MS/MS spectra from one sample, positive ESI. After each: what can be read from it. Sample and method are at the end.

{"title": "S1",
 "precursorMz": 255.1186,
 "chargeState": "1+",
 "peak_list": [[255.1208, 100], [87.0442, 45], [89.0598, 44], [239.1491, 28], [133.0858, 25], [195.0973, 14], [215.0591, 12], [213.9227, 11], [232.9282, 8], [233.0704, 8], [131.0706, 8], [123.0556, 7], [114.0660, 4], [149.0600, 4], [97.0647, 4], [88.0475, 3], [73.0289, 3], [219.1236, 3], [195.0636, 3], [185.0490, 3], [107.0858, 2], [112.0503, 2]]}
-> Ion formula probably C11H20NaO5+. This scan alone may not settle the call. tR 0.8 min.
Peaks: 255.1208 precursor; 219.1236 C10H19O5+ (CHNa lost); 195.0636 C8H12NaO4+ (C3H8O lost); 149.0600 C9H9O2+; 133.0858 C6H13O3+; 131.0706 C6H11O3+; 107.0858 C8H11+; 97.0647 C6H9O+; 89.0598 C4H9O2+; 87.0442 C4H7O2+; 73.0289 C3H5O2+

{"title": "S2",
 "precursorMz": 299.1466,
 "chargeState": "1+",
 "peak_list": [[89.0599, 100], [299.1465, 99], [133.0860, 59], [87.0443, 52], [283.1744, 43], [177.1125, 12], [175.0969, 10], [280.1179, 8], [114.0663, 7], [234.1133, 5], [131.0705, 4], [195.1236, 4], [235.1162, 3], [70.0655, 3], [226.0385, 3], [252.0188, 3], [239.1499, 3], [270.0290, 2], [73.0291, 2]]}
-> Ion formula probably C13H24NaO6+. This scan alone may not settle the call. tR 0.8 min.
Peaks: 299.1465 precursor; 177.1125 C8H17O4+; 175.0969 C8H15O4+; 133.0860 C6H13O3+; 89.0599 C4H9O2+; 87.0443 C4H7O2+

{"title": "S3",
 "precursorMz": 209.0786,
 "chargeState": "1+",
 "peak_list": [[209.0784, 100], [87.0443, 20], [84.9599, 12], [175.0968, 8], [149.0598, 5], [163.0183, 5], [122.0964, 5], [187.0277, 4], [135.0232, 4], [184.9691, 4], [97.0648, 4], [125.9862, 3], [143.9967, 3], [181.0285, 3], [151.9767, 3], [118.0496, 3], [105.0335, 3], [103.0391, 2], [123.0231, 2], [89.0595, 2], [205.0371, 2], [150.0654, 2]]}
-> Ion formula probably C9H14NaO4+. tR 0.8 min.

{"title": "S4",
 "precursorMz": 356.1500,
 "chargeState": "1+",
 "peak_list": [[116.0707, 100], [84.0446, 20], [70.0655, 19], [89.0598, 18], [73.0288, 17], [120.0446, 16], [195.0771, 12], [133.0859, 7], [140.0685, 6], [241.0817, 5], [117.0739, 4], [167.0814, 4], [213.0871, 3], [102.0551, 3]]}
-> Ion formula probably C20H22NO5+. This ion alone may not settle the call. tR 0.8 min.
Peaks: 120.0446 C7H6NO+; 116.0707 C5H10NO2+; 84.0446 C4H6NO+; 73.0288 C3H5O2+; 70.0655 C4H8N+

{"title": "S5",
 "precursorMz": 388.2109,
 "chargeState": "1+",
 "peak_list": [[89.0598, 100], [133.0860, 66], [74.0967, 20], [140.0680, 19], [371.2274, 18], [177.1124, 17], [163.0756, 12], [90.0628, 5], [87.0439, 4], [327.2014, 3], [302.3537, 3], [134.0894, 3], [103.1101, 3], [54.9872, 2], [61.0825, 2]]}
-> Ion formula probably C22H30NO5+. tR 0.8 min.
Peaks: 163.0756 C10H11O2+; 87.0439 C4H7O2+; 74.0967 C4H12N+

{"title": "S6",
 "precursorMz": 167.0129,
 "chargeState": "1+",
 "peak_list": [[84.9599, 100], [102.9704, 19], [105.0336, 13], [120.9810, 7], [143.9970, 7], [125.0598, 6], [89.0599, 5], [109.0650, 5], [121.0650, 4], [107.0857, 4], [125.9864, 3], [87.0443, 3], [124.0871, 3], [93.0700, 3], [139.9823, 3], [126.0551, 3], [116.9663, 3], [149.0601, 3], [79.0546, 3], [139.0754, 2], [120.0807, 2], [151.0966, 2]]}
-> Likely inorganic or metal-containing ion. tR 0.8 min.

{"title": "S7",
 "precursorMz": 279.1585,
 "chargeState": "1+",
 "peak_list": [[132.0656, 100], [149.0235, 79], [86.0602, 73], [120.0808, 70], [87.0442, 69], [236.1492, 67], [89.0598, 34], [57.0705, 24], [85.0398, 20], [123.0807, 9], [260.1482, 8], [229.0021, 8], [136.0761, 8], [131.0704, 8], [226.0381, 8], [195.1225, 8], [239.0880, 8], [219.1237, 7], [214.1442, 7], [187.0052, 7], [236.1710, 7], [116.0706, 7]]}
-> By mass alone: 120.0808 C8H10N+, 116.0706 C5H10NO2+, 89.0598 C4H9O2+, 87.0442 C4H7O2+, 86.0602 C4H8NO+, 85.0398 C3H5N2O+, 57.0705 C4H9+. Commonly read as 120.0808 (phenylalanine immonium), 89.0598 (polyethylene glycol unit), though other structures fit. No formula scored well. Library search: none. tR 0.8 min.

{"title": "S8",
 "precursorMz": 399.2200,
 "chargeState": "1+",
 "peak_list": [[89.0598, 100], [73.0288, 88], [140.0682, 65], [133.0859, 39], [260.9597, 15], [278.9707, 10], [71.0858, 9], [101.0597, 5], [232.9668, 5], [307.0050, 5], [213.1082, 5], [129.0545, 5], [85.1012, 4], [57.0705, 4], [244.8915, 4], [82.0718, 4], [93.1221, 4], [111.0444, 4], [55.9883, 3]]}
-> Likely formula C17H34O10 ([M+H]+, ion C17H35O10+). This scan alone may not settle the call. tR 0.8 min.
Peaks: 133.0859 C6H13O3+; 129.0545 C6H9O3+; 101.0597 C5H9O2+; 89.0598 C4H9O2+; 85.1012 C6H13+; 73.0288 C3H5O2+; 71.0858 C5H11+; 57.0705 C4H9+
Structure candidates for C17H34O10 [M+H]+, most likely first: O=COCCOCCOCCOCCOCCOCCOCCOCCO (in silico), p=0.12; O=C(O)CCOCCOCCOCCOCCOCCOCCOCCO, p=0.11; other, p=0.77

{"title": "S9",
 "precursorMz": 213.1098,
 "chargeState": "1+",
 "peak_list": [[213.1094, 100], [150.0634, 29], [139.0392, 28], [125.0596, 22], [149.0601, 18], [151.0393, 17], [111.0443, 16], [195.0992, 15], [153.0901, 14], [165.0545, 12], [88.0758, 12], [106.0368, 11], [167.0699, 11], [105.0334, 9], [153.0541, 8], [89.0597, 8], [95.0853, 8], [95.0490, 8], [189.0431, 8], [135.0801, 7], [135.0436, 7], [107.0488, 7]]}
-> Ion formula probably C9H18NaO4+. The call may need more than this one scan. tR 0.9 min.

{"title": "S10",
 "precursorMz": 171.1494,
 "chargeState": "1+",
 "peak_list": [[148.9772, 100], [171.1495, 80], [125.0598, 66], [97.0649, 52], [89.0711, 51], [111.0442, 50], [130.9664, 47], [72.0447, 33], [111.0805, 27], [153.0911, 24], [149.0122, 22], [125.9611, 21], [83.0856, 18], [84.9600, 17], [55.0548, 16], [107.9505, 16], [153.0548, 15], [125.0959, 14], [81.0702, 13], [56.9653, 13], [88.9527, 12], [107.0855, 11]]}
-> Ion formula probably C9H19N2O+. This scan alone may not settle the call. Much of the strong signal is not assigned to this ion. tR 0.9 min.

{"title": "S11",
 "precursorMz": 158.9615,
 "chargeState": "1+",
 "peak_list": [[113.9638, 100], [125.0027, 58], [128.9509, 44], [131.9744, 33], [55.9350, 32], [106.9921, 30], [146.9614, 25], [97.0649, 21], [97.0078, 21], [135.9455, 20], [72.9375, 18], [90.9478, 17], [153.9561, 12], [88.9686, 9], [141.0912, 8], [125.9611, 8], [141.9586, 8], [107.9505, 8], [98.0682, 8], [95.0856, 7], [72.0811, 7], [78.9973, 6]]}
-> Likely inorganic or metal-containing ion. tR 0.9 min.

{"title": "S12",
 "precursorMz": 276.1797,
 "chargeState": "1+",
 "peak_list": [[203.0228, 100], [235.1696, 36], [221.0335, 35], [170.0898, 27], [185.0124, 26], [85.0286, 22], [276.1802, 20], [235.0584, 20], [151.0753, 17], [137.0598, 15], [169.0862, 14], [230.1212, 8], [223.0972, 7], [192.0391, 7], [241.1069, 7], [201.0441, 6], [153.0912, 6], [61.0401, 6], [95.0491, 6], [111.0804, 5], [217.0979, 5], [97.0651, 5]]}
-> Ion formula probably C13H26NO5+. This scan alone may not settle the call. Much of the strong signal is not assigned to this ion. tR 0.9 min.

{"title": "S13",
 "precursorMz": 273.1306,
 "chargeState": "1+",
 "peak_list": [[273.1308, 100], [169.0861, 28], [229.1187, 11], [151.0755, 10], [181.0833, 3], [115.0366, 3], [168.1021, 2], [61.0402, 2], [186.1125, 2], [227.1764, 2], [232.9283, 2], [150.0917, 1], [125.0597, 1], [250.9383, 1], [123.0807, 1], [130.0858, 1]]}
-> Composition C11H22NaO6+; not identified further. This scan alone may not settle the call. tR 0.9 min.
Peaks: 273.1308 precursor; 181.0833 C8H14NaO3+ (C3H8O3 lost); 169.0861 C9H13O3+; 151.0755 C9H11O2+; 125.0597 C7H9O2+; 115.0366 C3H8NaO3+

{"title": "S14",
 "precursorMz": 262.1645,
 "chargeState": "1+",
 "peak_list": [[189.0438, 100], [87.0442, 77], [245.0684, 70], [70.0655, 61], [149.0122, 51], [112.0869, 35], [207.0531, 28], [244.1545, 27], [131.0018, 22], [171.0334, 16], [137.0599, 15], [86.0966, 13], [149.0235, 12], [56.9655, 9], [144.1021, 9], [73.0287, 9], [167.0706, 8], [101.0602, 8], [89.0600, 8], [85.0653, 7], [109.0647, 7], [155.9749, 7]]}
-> Composition C12H24NO5+; not identified further. This scan alone may not settle the call. tR 0.9 min.

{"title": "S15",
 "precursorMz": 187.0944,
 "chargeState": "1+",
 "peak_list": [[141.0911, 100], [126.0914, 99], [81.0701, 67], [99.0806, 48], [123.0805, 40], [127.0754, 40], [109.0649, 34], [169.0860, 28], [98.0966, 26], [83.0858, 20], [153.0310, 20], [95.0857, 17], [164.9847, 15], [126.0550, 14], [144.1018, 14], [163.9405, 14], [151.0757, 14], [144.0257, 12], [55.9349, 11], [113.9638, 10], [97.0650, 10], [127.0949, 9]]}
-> No formula scored well. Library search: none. tR 0.9 min.

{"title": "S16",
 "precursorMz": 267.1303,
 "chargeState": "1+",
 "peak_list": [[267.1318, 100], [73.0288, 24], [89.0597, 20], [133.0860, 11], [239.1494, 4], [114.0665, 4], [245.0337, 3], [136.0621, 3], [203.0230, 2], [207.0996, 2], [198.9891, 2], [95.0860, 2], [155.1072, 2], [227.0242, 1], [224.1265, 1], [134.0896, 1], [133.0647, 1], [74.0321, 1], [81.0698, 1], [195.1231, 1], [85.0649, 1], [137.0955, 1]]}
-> By mass alone: 155.1072 C9H15O2+, 95.0860 C7H11+, 89.0597 C4H9O2+, 73.0288 C3H5O2+. Commonly read as 89.0597 (polyethylene glycol unit), though other structures fit. No formula scored well. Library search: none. tR 0.9 min.

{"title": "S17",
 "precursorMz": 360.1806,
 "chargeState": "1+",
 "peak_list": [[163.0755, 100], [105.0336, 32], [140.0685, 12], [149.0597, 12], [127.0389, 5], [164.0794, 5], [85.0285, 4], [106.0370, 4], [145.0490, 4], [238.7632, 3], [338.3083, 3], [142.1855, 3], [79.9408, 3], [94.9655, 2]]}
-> Tentatively Di(propylene glycol) dibenzoate, CC(COCC(C)OC(=O)c1ccccc1)OC(=O)c1ccccc1 (C20H22O5, [M+NH4]+). Likely class: Benzene and substituted derivatives. tR 0.9 min.
Peaks: 163.0755 C10H11O2+; 149.0597 C9H9O2+; 127.0389 C6H7O3+; 105.0336 C7H5O+; 85.0285 C4H5O2+
Structure candidates for C20H22O5 [M+NH4]+, most likely first: Di(propylene glycol) dibenzoate, CC(COCC(C)OC(=O)c1ccccc1)OC(=O)c1ccccc1, p=0.61; 2-(2-benzoyloxypropoxy)propyl benzoate, CC(COC(=O)c1ccccc1)OCC(C)OC(=O)c1ccccc1, p=0.14; 2-(1-benzoyloxypropan-2-yloxy)propyl benzoate, CC(COC(=O)c1ccccc1)OC(C)COC(=O)c1ccccc1, p=0.06; 3-(3-benzoyloxypropoxy)propyl benzoate, O=C(OCCCOCCCOC(=O)c1ccccc1)c1ccccc1, p=0.04; other, p=0.15

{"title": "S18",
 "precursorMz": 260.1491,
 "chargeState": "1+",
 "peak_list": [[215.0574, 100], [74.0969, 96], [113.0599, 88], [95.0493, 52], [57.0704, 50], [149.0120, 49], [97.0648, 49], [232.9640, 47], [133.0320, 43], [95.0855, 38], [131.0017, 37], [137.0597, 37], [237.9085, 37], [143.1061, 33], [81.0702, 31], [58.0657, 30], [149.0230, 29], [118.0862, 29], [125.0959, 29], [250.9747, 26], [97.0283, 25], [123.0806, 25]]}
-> Ion formula probably C12H22NO5+. tR 0.9 min.
Peaks: 143.1061 C8H15O2+; 137.0597 C8H9O2+; 125.0959 C8H13O+; 123.0806 C8H11O+; 118.0862 C5H12NO2+; 113.0599 C6H9O2+; 97.0648 C6H9O+; 97.0283 C5H5O2+; 95.0855 C7H11+; 95.0493 C6H7O+; 81.0702 C6H9+; 74.0969 C4H12N+; 58.0657 C3H8N+; 57.0704 C4H9+

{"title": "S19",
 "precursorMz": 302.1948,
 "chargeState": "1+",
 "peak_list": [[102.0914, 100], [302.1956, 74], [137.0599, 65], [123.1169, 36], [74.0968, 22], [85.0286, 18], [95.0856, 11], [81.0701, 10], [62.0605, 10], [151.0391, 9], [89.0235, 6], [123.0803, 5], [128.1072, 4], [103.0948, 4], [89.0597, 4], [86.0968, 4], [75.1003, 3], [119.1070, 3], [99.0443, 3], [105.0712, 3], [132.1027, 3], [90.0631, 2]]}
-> Likely formula C15H27NO5 ([M+H]+, ion C15H28NO5+). This scan alone may not settle the call. tR 0.9 min.
Peaks: 302.1956 precursor; 151.0391 C8H7O3+; 137.0599 C8H9O2+; 128.1072 C7H14NO+; 123.1169 C9H15+; 123.0803 C8H11O+; 102.0914 C5H12NO+; 95.0856 C7H11+; 89.0235 C3H5O3+; 85.0286 C4H5O2+; 81.0701 C6H9+; 74.0968 C4H12N+; 62.0605 C2H8NO+
Structure candidates for C15H27NO5 [M+H]+, most likely first: CC1(C)CC(OC(=O)CCC(=O)O)CC(C)(C)N1CCO, p=0.37; other, p=0.63

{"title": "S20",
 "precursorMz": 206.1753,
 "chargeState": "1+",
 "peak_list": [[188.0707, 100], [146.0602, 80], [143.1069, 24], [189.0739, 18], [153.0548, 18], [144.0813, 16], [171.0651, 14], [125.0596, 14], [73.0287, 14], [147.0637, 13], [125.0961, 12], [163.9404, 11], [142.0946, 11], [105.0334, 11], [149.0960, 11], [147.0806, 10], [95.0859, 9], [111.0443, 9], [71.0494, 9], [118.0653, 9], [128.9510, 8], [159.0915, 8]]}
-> Composition C10H24NO3+; not identified further. This scan alone may not settle the call. Much of the strong signal is not assigned to this ion. tR 1.0 min.

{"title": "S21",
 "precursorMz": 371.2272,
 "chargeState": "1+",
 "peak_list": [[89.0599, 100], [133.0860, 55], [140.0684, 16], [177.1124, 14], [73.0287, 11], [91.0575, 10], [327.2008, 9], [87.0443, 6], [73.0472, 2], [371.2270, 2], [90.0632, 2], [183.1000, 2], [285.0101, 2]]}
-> [M+H]+ of C16H34O9, probably Octaethylene glycol, OCCOCCOCCOCCOCCOCCOCCOCCO. Likely class: Organooxygen compounds. tR 1.0 min.
Peaks: 371.2270 precursor; 327.2008 C14H31O8+ (C2H4O lost); 177.1124 C8H17O4+ (piece *CCOCCOCCOCCO); 133.0860 C6H13O3+ (piece *CCOCCOCCO); 89.0599 C4H9O2+ (piece *CCOCCO); 87.0443 C4H7O2+; 73.0287 C3H5O2+
Structure candidates for C16H34O9 [M+H]+, most likely first: Octaethylene glycol, OCCOCCOCCOCCOCCOCCOCCOCCO, p=0.89; other, p=0.11

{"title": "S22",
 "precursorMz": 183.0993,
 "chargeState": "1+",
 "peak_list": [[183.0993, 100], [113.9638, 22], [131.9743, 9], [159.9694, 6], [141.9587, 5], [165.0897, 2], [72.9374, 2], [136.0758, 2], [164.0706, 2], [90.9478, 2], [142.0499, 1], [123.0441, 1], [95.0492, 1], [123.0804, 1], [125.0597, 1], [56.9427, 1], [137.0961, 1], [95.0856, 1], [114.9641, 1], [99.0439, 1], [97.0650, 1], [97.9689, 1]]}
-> Composition C6H11N6O+; not identified further. This scan alone may not settle the call. tR 1.0 min.

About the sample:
Organism or sample type: Homo sapiens
MS platform: Q Exactive
This injection: material: feces; extract: ethanol-water (9:1); method: C18 reverse phase, positive ESI, Q Exactive; time: day 2
